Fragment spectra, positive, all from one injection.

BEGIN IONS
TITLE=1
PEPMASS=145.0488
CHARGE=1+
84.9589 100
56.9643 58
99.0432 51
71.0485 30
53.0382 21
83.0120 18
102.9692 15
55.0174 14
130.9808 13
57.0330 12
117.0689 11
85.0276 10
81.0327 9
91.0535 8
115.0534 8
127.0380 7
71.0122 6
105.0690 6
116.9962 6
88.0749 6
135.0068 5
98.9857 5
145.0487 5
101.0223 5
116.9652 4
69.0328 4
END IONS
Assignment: The ion is C6H9O4+. Some main peaks are unassigned, so the spectrum may be mixed. It comes off at 465 s.

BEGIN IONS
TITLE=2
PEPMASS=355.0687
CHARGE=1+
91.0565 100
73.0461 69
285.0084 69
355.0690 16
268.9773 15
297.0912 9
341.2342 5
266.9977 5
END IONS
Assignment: Likely siloxane background ion. It comes off at 469 s.

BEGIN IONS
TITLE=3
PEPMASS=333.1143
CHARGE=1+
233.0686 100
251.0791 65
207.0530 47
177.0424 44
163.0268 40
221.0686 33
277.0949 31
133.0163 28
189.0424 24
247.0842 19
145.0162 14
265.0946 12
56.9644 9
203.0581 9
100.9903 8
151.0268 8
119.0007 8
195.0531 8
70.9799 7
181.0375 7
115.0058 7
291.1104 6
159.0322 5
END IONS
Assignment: Reads as calcium adduct ion (CaC12H25N2O4S+). It comes off at 468 s.

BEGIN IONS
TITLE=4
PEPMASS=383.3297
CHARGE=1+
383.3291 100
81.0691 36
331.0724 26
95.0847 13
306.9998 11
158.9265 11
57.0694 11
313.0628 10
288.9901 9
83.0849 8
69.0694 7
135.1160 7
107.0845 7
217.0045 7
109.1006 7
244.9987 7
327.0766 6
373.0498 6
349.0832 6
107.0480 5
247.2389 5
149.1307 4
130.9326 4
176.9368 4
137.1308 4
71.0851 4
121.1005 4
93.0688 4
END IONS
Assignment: Tentative composition C27H43O+. It comes off at 467 s.
Peak formulas, by exact mass: 383.3291 = C27H43O+ (precursor) | 149.1307 = C11H17+ | 137.1308 = C10H17+ | 135.1160 = C10H15+ | 121.1005 = C9H13+ | 109.1006 = C8H13+ | 107.0845 = C8H11+ | 107.0480 = C7H7O+ | 95.0847 = C7H11+ | 93.0688 = C7H9+ | 83.0849 = C6H11+ | 81.0691 = C6H9+ | 71.0851 = C5H11+ | 69.0694 = C5H9+ | 57.0694 = C4H9+
Candidates for C27H42O [M+H]+, with the chance of each: 0.14 3,5-cholestadien-7-one, CC(C)CCCC(C)C1CCC2C3C(=O)C=C4C=CCCC4(C)C3CCC12C | 0.08 CC(C)CCCC(C)C1CCC2C3C(C=O)=C4C=CCCC4(C)C3CCC12C | 0.06 CC(C)CCCC(C)C1CCC2C3C=CC4CC(=O)C=CC4(C)C3CCC12C | 0.72 other

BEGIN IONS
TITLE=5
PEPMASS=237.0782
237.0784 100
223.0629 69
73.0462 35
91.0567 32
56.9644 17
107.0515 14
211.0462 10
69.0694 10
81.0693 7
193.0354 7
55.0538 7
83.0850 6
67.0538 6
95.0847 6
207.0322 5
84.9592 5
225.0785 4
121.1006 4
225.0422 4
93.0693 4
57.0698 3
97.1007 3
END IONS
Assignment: Likely siloxane background ion. It comes off at 467 s.

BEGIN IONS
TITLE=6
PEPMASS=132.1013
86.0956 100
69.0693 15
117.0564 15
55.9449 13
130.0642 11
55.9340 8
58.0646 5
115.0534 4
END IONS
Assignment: [M+H]+ of C6H13NO2; a weak lead is Isoleucine, CCC(C)C(N)C(=O)O or something close to it. Class: Carboxylic acids and derivatives. It comes off at 468 s.
Peak formulas, by exact mass: 86.0956 = C5H12N+ (loss of CH2O2) | 69.0693 = C5H9+ (loss of CH5NO2) | 58.0646 = C3H8N+ (loss of C3H6O2)
Candidates for C6H13NO2 [M+H]+, with the chance of each: 0.53 Isoleucine, CCC(C)C(N)C(=O)O | 0.05 Leucine, CC(C)CC(N)C(=O)O | 0.42 other

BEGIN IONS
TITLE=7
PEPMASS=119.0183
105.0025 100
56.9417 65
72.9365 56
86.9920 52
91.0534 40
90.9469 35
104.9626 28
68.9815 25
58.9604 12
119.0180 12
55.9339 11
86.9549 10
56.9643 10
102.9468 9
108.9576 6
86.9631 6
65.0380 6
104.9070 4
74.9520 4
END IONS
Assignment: Likely inorganic or metal-containing ion. It comes off at 468 s.

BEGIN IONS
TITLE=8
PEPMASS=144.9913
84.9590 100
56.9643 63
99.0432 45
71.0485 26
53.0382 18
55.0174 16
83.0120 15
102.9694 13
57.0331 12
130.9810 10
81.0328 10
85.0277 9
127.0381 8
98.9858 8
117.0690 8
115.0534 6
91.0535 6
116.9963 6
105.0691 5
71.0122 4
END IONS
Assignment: Fragments with one fitting formula: 83.0120 C4H3O2+. It comes off at 469 s.

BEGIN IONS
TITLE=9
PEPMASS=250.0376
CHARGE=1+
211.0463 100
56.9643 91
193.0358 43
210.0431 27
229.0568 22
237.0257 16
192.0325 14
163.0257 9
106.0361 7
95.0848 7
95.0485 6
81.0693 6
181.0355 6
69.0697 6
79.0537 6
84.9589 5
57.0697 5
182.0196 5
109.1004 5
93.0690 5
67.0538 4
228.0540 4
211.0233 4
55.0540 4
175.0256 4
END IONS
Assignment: Reads as calcium adduct ion (CaC10H12NO4+). This scan alone may not settle the call. It comes off at 465 s.

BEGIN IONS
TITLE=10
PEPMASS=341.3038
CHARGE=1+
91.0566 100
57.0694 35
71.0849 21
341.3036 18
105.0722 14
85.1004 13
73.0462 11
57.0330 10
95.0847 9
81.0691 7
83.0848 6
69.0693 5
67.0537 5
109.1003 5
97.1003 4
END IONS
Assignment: The ion is C21H41O3+. Some main peaks are unassigned, so the spectrum may be mixed. It comes off at 467 s.

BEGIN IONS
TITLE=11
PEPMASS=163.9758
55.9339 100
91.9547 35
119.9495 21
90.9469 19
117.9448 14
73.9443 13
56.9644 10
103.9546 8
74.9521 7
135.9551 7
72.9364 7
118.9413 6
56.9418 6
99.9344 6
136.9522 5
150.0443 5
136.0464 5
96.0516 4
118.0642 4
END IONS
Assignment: Likely inorganic or metal-containing ion. It comes off at 464 s.

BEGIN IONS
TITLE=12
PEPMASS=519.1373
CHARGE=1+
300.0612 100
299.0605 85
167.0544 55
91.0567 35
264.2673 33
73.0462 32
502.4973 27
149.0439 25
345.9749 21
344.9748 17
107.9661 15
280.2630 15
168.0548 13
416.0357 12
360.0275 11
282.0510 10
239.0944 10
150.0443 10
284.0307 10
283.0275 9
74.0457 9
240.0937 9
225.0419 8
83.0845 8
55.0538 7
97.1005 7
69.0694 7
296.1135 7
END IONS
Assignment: Likely siloxane background ion. This scan alone may not settle the call. It comes off at 469 s.

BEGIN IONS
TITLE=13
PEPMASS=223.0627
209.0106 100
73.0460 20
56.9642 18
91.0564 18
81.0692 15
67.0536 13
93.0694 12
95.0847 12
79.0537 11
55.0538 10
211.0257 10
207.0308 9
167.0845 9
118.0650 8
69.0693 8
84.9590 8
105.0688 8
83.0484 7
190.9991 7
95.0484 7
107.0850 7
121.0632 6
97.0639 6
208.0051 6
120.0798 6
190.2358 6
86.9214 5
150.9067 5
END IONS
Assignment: Fragments with one fitting formula: 120.0798 C8H10N+, 107.0850 C8H11+, 105.0688 C8H9+, 97.0639 C6H9O+, 95.0847 C7H11+, 95.0484 C6H7O+, 93.0694 C7H9+, 83.0484 C5H7O+, 81.0692 C6H9+, 79.0537 C6H7+, 69.0693 C5H9+, 67.0536 C5H7+, 55.0538 C4H7+. It comes off at 467 s.

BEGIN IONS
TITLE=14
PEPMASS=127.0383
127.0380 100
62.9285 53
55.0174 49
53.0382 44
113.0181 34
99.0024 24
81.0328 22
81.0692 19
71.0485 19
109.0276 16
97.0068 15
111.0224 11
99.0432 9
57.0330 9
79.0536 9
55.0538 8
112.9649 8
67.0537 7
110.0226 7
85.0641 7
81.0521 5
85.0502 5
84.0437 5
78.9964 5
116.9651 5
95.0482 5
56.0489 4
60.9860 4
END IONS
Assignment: The ion is C6H7O3+. It comes off at 466 s.

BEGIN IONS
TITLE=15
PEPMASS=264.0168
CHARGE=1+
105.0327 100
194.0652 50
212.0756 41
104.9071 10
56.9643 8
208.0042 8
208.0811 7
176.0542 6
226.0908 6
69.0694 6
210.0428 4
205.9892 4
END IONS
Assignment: Reads as calcium adduct ion (CaC10H10NO5+). This scan alone may not settle the call. It comes off at 466 s.

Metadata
Species: Homo sapiens
MS platform: Orbitrap Fusion Lumos
This injection: material: plasma (NIST RM 8231 suite); method: C18 HSS T3, positive mode; extract: cold ethanol protein precipitation; group: suite 2 material B
Data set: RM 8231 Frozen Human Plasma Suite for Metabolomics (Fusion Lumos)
